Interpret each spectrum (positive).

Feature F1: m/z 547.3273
INTENSE [>50%] | 299.1753 [C18H23N2O2+]
MODERATE [10-50%] | 225.1370 [C15H17N2+]	300.1780	547.3281 [C32H43N4O4+ (precursor)]
FAINT [<10%] | 136.0776	136.1094	164.0707	171.0991	180.0971	195.0895	197.1081	209.1084	210.1128 [C11H16NO3+]	211.1222	222.1122	223.1211	224.1314	226.1435	239.1519 [C16H19N2+]	251.1173	284.1495	301.1862	422.2455	423.2531 [C27H35O4+]	487.7702
Annotation: Best ion formula, uncertain: C32H43N4O4+. Estimated probability 0.57. Observed at 3.0 min.

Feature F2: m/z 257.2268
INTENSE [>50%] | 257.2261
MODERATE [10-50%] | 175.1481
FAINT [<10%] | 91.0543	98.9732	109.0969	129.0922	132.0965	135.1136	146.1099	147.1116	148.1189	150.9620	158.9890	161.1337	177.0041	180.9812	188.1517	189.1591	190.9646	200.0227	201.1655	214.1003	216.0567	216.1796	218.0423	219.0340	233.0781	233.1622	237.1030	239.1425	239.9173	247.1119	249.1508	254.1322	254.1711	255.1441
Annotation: Best ion formula, uncertain: C19H29+. Observed at 3.8 min.

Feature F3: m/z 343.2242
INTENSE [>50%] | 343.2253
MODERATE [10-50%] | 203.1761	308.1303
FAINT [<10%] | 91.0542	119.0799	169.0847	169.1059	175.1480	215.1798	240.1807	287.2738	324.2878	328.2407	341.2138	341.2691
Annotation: Best ion formula, uncertain: C20H32NaO3+. Observed at 4.6 min.

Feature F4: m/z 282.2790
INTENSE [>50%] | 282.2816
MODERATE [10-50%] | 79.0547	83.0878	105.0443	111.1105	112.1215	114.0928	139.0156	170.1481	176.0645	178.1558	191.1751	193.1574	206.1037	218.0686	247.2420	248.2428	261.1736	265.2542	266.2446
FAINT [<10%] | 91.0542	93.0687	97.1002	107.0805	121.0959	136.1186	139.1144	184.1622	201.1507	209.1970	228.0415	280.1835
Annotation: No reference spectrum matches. No formula scored well. Losses from the precursor: H2O + NH3 to 247.2420. By mass alone: 97.1002 C7H13+, 79.0547 C6H7+. Observed at 4.8 min.

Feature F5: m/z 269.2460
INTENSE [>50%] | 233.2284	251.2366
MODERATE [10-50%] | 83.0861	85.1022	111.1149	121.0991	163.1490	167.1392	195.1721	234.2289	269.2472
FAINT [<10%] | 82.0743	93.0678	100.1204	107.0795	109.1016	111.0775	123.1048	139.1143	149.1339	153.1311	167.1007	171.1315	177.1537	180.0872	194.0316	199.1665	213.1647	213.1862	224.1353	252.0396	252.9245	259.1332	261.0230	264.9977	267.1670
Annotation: Best ion formula, uncertain: C17H33O2+. This scan alone may not settle the call. Observed at 5.0 min.

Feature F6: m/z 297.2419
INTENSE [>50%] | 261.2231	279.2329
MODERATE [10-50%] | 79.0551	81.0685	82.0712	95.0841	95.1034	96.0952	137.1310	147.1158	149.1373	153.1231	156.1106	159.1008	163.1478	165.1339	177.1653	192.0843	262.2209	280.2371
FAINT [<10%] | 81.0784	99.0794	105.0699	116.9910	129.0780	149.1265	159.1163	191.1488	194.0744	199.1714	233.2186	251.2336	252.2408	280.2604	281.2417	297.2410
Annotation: Composition C18H33O3+; not identified further. Observed at 5.2 min.

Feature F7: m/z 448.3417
INTENSE [>50%] | 120.0801	166.0867
MODERATE [10-50%] | 371.7800	430.3340
FAINT [<10%] | 95.0906	103.0526	117.9608	121.0807	121.0991	134.1092	149.0958	165.0957	171.0360	193.0364	257.8569	331.1133	397.1735
Annotation: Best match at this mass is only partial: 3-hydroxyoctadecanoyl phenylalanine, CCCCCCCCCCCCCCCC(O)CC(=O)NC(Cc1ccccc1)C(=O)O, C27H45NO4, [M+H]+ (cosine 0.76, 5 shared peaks). Tentative formulas, best first: C27H46NO4+, score 0.90. Top candidate: [M+H]+ of C27H45NO4. Assuming C27H46NO4+: fragment formulas: 166.0867 C9H12NO2+, 149.0958 C10H13O+, 120.0801 C8H10N+. Observed at 5.6 min.

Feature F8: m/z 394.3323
INTENSE [>50%] | 86.0963 [C5H12N+]	132.1019 [C6H14NO2+]
MODERATE [10-50%] | 81.0709	133.1038	149.1376
FAINT [<10%] | 93.0688 [C7H9+]	95.0842 [C7H11+]	107.0475	111.0768	132.0793 [C9H10N+]	147.1007 [C7H15O3+]	151.1477 [C11H19+]	154.9642	159.0297	159.9706	163.0574	165.1683	179.1765	233.1895 [C16H25O+]	245.2266	249.2076	263.2472	295.1115	326.1992	334.0254	335.0609	337.1807	348.3094	348.3389	394.3310 [C24H44NO3+ (precursor)]
Annotation: Likely the lipid FA 18:2 amide of leucine (C24H43NO3, [M+H]+). Estimated probability 0.84. Observed at 6.5 min.

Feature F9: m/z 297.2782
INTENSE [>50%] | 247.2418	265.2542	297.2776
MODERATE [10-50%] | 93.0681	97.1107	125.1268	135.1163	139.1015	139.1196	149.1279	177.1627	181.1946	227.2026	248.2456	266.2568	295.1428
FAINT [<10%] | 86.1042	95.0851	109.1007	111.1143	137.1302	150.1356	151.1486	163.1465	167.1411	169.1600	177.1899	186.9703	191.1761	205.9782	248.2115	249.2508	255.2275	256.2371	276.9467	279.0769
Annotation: Likely formula C19H36O2 ([M+H]+, ion C19H37O2+). Observed at 6.5 min.
